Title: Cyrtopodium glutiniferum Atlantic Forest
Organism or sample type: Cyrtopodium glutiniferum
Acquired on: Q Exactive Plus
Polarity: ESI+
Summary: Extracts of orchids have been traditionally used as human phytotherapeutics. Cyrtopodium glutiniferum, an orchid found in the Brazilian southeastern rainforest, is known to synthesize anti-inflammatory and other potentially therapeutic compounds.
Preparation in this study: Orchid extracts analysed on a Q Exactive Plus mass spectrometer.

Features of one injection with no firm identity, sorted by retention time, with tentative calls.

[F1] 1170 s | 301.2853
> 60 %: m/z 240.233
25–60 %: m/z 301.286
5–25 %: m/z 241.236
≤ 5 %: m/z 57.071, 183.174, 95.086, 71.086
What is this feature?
[M+H]+ of C17H36N2O2; probably lauramidopropyl dimethylamine oxide, CCCCCCCCCCCC(=O)NCCC[N+](C)(C)[O-] or a near isomer. Class: Fatty Acyls. (p = 0.76).
Ranked candidates for C17H36N2O2 [M+H]+: lauramidopropyl dimethylamine oxide, CCCCCCCCCCCC(=O)NCCC[N+](C)(C)[O-], p=0.76; none of these, p=0.24
Fragment ions: 240.233 C15H30NO+ loss of C2H7NO; 301.286 C17H37N2O2+ (precursor)

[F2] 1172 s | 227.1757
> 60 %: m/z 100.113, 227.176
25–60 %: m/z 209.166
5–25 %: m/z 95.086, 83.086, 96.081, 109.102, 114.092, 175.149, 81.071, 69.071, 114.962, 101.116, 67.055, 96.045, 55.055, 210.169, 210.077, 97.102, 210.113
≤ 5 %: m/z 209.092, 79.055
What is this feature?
C12H23N2O2+; most likely C12H22N2O2 as [M+H]+. No structure assigned. (p = 0.81).
Ranked candidates for C12H22N2O2 [M+H]+: 1,8-diazacyclotetradecane-2,7-dione, O=C1CCCCC(=O)NCCCCCCN1, p=0.10; none of these, p=0.90
Fragment ions: 55.055 C4H7+ loss of C8H16N2O2; 67.055 C5H7+ loss of C7H16N2O2; 69.071 C5H9+ loss of C7H14N2O2; 81.071 C6H9+ loss of C6H14N2O2; 83.086 C6H11+ loss of C6H12N2O2; 95.086 C7H11+ loss of C5H12N2O2; 96.045 C5H6NO+ loss of C7H17NO; 96.081 C6H10N+ loss of C6H13NO2; 97.102 C7H13+ loss of C5H10N2O2; 100.113 C6H14N+ loss of C6H9NO2; 109.102 C8H13+ loss of C4H10N2O2; 114.092 C6H12NO+ loss of C6H11NO; 209.166 C12H21N2O+ loss of H2O; 227.176 C12H23N2O2+ (precursor)

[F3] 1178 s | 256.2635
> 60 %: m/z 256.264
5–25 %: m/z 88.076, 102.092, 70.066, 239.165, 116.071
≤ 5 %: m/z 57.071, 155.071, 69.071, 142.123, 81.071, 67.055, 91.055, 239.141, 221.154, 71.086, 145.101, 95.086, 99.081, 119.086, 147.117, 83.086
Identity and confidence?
Ion formula probably C16H34NO+. Another ion of the same compound would help confirm this. (p = 0.54).
Fragment ions: 57.071 C4H9+ loss of C12H25NO; 67.055 C5H7+ loss of C11H27NO; 69.071 C5H9+ loss of C11H25NO; 70.066 C4H8N+ loss of C12H26O; 71.086 C5H11+ loss of C11H23NO; 81.071 C6H9+ loss of C10H25NO; 83.086 C6H11+ loss of C10H23NO; 88.076 C4H10NO+ loss of C12H24; 95.086 C7H11+ loss of C9H23NO; 99.081 C6H11O+ loss of C10H23N; 102.092 C5H12NO+ loss of C11H22; 142.123 C8H16NO+ loss of C8H18; 256.264 C16H34NO+ (precursor)

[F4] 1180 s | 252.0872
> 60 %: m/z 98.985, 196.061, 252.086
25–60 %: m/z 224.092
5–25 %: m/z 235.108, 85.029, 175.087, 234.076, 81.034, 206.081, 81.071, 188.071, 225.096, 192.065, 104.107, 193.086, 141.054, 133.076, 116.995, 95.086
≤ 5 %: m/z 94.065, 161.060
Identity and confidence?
Neutral losses: CO to 224.092, CH2O2 to 206.081. By mass alone: 133.076 C8H9N2+, 95.086 C7H11+, 85.029 C4H5O2+, 81.071 C6H9+, 81.034 C5H5O+.

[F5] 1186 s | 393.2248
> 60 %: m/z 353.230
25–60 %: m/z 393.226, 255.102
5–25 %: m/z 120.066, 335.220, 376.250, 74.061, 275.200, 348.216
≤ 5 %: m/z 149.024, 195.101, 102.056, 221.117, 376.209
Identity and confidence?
By mass alone: 120.066 C4H10NO3+, 74.061 C3H8NO+.

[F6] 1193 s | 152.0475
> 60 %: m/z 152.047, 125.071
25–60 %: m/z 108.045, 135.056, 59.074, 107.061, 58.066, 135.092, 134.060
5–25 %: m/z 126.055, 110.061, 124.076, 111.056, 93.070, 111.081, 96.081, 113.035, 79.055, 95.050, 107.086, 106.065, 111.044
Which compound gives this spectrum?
Ion formula probably C6H11KNO+. Another ion of the same compound would help confirm this.

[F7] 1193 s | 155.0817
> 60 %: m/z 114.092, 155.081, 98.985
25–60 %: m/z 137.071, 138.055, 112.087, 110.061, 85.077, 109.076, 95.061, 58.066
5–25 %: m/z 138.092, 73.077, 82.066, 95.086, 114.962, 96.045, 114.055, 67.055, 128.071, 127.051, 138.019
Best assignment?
Composition C7H11N2O2+; not identified further. (p = 0.99).
Fragment ions: 58.066 C3H8N+ loss of C4H3NO2; 67.055 C5H7+ loss of C2H4N2O2; 73.077 C3H9N2+ loss of C4H2O2; 82.066 C5H8N+ loss of C2H3NO2; 85.077 C4H9N2+ loss of C3H2O2; 95.061 C5H7N2+ loss of C2H4O2; 96.045 C5H6NO+ loss of C2H5NO; 109.076 C6H9N2+ loss of CH2O2; 110.061 C6H8NO+ loss of CH3NO; 114.055 C5H8NO2+ loss of C2H3N; 127.051 C5H7N2O2+ loss of C2H4; 128.071 C6H10NO2+ loss of HCN; 137.071 C7H9N2O+ loss of H2O; 138.055 C7H8NO2+ loss of NH3; 155.081 C7H11N2O2+ (precursor)

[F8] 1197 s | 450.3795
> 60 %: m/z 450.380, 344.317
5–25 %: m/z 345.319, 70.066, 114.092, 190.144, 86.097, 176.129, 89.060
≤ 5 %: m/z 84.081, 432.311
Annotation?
[M+H]+ of C24H51NO6; a weak lead is CCCCCCCCCCCCN(CCOCCOCCO)CCOCCOCCO or something close to it. Class: Organonitrogen compounds. (p = 0.63).
Ranked candidates for C24H51NO6 [M+H]+: CCCCCCCCCCCCN(CCOCCOCCO)CCOCCOCCO, p=0.63; none of these, p=0.37
Fragment ions: 70.066 C4H8N+; 84.081 C5H10N+; 86.097 C5H12N+; 114.092 C6H12NO+; 176.129 C8H18NO3+; 190.144 C9H20NO3+; 344.317 C20H42NO3+ loss of C4H10O3; 450.380 C24H52NO6+ (precursor)

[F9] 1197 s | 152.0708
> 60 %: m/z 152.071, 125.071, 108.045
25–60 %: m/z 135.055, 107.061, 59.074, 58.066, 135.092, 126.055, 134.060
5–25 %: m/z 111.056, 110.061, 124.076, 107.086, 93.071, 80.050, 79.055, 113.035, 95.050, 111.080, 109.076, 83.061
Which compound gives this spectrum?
Composition C8H10NO2+; not identified further.

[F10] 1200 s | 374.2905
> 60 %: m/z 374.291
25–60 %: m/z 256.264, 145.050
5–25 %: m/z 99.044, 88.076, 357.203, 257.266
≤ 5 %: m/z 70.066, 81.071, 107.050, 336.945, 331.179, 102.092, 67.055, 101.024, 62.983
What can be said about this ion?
Ion formula probably C20H40NO5+. (p = 0.64).
Ranked candidates for C20H39NO5 [M+H]+: CCCCCCCCCCCCN(CCO)CCOC(=O)CCC(=O)O (in silico), p=0.13; none of these, p=0.87
Fragment ions: 67.055 C5H7+; 70.066 C4H8N+; 81.071 C6H9+; 88.076 C4H10NO+; 99.044 C5H7O2+; 101.024 C4H5O3+; 102.092 C5H12NO+; 107.050 C7H7O+; 145.050 C6H9O4+; 256.264 C16H34NO+ loss of C4H6O4; 374.291 C20H40NO5+ (precursor)

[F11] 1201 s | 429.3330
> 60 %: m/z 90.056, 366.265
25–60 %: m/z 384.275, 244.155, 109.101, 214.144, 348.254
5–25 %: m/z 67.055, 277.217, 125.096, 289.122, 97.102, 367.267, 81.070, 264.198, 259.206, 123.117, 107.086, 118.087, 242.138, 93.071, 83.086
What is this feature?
Ion formula probably C23H45N2O5+. (p = 0.53).
Fragment ions: 67.055 C5H7+; 81.070 C6H9+; 83.086 C6H11+; 90.056 C3H8NO2+; 93.071 C7H9+; 97.102 C7H13+; 107.086 C8H11+; 109.101 C8H13+; 118.087 C5H12NO2+; 123.117 C9H15+; 125.096 C8H13O+; 214.144 C11H20NO3+; 244.155 C12H22NO4+ loss of C11H23NO; 348.254 C21H34NO3+ loss of C2H11NO2; 366.265 C21H36NO4+ loss of C2H9NO; 384.275 C21H38NO5+ loss of C2H7N

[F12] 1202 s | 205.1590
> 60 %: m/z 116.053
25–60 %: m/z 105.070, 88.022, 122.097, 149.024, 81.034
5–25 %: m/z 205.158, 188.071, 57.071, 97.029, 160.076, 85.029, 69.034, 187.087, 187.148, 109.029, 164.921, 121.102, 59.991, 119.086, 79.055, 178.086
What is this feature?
Ion formula probably C14H21O+. Much of the strong signal is not assigned to this ion.

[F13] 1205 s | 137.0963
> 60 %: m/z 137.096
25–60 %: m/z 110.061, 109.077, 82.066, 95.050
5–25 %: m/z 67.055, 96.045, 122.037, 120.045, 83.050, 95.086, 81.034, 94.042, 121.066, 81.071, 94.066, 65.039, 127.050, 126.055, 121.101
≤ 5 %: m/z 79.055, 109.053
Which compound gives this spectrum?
Ion formula probably C9H13O+.

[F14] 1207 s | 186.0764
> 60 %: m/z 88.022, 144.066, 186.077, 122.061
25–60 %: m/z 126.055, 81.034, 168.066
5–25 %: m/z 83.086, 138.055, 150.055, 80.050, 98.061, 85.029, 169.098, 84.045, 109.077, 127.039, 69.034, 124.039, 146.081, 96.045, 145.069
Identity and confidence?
Composition C8H12NO4+; not identified further. (p = 1.00).
Ranked candidates: N-Acetyl-D-Mannosamine, CC(=O)NC(C=O)C(O)C(O)C(O)CO as [M+H-2H2O]+, p=0.22; 2-Acetamidoglucal, CC(=O)NC1=COC(CO)C(O)C1O as [M+H-H2O]+, p=0.06; CC(=O)NC1C2OCC(O2)C(O)C1O as [M+H-H2O]+, p=0.04; none of these, p=0.68
Fragment ions: 69.034 C4H5O+ loss of C4H7NO3; 80.050 C5H6N+ loss of C3H6O4; 81.034 C5H5O+ loss of C3H7NO3; 83.086 C6H11+ loss of C2HNO4; 84.045 C4H6NO+ loss of C4H6O3; 85.029 C4H5O2+ loss of C4H7NO2; 96.045 C5H6NO+ loss of C3H6O3; 98.061 C5H8NO+ loss of C3H4O3; 122.061 C7H8NO+ loss of CH2O2 + H2O; 124.039 C6H6NO2+ loss of C2H6O2; 126.055 C6H8NO2+ loss of C2H4O2; 127.039 C6H7O3+ loss of C2H5NO; 138.055 C7H8NO2+ loss of CH4O2; 144.066 C6H10NO3+ loss of C2H2O; 150.055 C8H8NO2+ loss of 2 H2O; 168.066 C8H10NO3+ loss of H2O; 186.077 C8H12NO4+ (precursor)

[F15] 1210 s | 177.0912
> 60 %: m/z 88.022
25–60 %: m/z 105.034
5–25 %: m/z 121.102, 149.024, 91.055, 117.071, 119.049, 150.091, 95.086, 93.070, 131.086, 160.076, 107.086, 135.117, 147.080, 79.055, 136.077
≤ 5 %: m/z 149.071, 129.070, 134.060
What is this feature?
Composition C11H13O2+; not identified further.

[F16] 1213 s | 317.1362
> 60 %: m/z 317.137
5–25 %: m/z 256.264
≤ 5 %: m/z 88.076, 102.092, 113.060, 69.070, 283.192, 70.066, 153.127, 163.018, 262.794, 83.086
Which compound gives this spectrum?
By mass alone: 113.060 C6H9O2+, 102.092 C5H12NO+, 88.076 C4H10NO+, 83.086 C6H11+, 70.066 C4H8N+, 69.070 C5H9+.

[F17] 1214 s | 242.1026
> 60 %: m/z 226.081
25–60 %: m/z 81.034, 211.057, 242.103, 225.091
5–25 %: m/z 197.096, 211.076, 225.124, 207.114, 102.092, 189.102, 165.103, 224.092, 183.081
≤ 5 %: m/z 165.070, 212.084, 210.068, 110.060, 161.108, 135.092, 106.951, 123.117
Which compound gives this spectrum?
By mass alone: 165.103 C9H13N2O+, 102.092 C5H12NO+, 81.034 C5H5O+.

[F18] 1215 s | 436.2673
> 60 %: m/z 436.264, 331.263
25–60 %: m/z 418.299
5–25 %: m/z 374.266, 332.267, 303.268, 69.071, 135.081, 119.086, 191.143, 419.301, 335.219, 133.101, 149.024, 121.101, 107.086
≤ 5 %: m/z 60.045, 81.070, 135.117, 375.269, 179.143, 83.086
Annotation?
By mass alone: 149.024 C8H5O3+, 135.081 C9H11O+, 133.101 C10H13+, 119.086 C9H11+, 107.086 C8H11+, 83.086 C6H11+, 81.070 C6H9+, 69.071 C5H9+.

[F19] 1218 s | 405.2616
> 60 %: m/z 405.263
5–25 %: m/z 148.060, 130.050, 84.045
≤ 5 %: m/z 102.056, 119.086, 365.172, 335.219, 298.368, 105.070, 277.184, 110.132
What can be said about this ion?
By mass alone: 130.050 C5H8NO3+, 119.086 C9H11+, 105.070 C8H9+, 102.056 C4H8NO2+, 84.045 C4H6NO+.

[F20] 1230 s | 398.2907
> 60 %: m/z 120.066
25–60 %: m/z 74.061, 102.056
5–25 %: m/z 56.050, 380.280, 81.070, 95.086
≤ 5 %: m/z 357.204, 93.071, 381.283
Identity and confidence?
C22H40NO5+; most likely C22H39NO5 as [M+H]+. No structure assigned. Class: Carboxylic acids and derivatives. (p = 0.80).
Fragment ions: 56.050 C3H6N+; 74.061 C3H8NO+; 81.070 C6H9+; 95.086 C7H11+; 102.056 C4H8NO2+; 120.066 C4H10NO3+; 380.280 C22H38NO4+ loss of H2O

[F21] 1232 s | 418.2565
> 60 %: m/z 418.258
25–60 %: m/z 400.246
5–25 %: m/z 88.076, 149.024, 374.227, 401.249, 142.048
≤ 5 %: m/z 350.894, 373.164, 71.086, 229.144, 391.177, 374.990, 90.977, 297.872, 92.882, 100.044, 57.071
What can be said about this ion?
C22H37NNaO5+; most likely C22H37NO5 as [M+Na]+. No structure assigned. (p = 0.78).
Fragment ions: 57.071 C4H9+; 71.086 C5H11+; 88.076 C4H10NO+; 142.048 C4H9NNaO3+; 149.024 C8H5O3+; 229.144 C12H21O4+ loss of C10H16NNaO; 400.246 C22H35NNaO4+ loss of H2O; 418.258 C22H37NNaO5+ (precursor)

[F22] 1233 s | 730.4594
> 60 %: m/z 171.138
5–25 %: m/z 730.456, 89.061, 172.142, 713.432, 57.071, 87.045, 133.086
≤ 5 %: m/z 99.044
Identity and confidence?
[M+NH4]+ of C34H64O15; a weak lead is CCCCCCCC(=O)OCCOCCOCCOCCOCCOCCOCCOCCOCCOCCOC(=O)CCCCC(=O)O or something close to it. (p = 0.51).
Ranked candidates for C34H64O15 [M+NH4]+: CCCCCCCC(=O)OCCOCCOCCOCCOCCOCCOCCOCCOCCOCCOC(=O)CCCCC(=O)O, p=0.42; CCCCC(CC)C(=O)OCCOCCOCCOCCOCCOCCOCCOCCOCCOCCOC(=O)CCCCC(=O)O, p=0.14; none of these, p=0.44
Fragment ions: 57.071 C4H9+; 87.045 C4H7O2+; 89.061 C4H9O2+; 99.044 C5H7O2+; 133.086 C6H13O3+; 171.138 C10H19O2+; 730.456 C34H68NO15+ (precursor)
